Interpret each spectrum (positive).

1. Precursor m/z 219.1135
117.074 70
121.072 63
130.066 999 "C9H8N+ (C3H7NO2 lost)"
131.066 85
134.100 67
140.044 94
141.065 66 "C6H9N2O2+ (C6H6 lost)"
144.077 74
154.124 75
155.061 81 "C10H7N2+ (C2H8O2 lost)"
156.071 117
157.081 61
160.118 65
170.082 67
171.091 93
183.088 99
193.041 63
201.102 484 "C12H13N2O+ (H2O lost)"
Annotation?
Best ion formula, uncertain: C12H15N2O2+. tR 64 s.

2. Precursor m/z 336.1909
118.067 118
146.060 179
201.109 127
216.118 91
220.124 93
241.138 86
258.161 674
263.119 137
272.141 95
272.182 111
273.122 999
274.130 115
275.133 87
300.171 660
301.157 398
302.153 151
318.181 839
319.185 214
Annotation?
Best ion formula, uncertain: C17H26N3O4+. tR 69 s.

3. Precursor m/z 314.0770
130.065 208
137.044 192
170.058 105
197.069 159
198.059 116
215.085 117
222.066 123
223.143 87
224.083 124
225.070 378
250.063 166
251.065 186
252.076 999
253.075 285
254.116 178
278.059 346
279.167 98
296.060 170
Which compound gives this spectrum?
Ion C15H12N3O5+, likely [M+H]+ of C15H11N3O5; structure open. tR 111 s.

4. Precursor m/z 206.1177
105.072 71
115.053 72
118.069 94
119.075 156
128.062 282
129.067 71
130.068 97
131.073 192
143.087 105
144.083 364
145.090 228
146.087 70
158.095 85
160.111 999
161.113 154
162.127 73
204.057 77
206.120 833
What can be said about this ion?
Losses from the precursor: CH2O2 to 160.111. Fragments with one fitting formula: 162.127 C11H16N+. No formula scored well. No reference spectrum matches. tR 32 s.

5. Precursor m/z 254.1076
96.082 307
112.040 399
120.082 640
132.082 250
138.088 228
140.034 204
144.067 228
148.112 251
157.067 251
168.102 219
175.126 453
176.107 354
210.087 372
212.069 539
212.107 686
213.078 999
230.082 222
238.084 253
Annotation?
Fragments with one fitting formula: 120.082 C8H10N+. Often a marker: 120.082 (phenylalanine immonium); isomers are possible. No formula scored well. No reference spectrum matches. tR 42 s.

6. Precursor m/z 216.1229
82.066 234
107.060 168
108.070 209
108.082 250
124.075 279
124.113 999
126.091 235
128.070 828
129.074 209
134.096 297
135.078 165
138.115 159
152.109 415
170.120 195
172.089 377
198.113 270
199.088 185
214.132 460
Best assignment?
Ion C10H18NO4+, likely [M+H]+ of C10H17NO4; structure open. tR 21 s.

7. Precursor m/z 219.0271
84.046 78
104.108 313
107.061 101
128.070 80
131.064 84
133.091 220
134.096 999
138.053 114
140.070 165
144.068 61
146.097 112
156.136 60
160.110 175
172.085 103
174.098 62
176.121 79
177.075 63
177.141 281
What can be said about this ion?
No formula scored well. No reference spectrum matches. tR 16 s.

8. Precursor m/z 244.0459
111.017 110
115.047 89
120.079 108
125.029 92
150.039 81
152.052 172
153.061 999 "C8H11NS+•"
168.037 99
169.054 304
171.060 76
188.120 86
188.928 79
196.077 72
197.051 423 "C9H11NO2S+•"
197.162 133
200.055 103
201.114 97
244.048 353 "C10H14NO2S2+ (precursor)"
Identity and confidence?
Best ion formula, uncertain: C10H14NO2S2+. tR 46 s.

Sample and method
Sample origin: Mus musculus
Mass spectrometer: impact
Health: healthy
Method: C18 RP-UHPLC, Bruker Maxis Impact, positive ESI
Material: caecum tissue
Extract: methanol-water (1:1)
Title: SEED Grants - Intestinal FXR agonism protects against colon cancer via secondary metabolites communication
